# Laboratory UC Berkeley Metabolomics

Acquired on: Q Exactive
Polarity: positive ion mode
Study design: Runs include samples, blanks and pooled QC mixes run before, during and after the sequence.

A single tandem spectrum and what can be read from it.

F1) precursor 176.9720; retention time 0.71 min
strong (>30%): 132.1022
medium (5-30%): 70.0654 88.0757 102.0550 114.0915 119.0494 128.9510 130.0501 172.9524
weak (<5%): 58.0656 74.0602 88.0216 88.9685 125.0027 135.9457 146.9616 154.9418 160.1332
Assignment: Likely inorganic or metal-containing ion. This scan alone may not settle the call. Estimated probability 0.78.
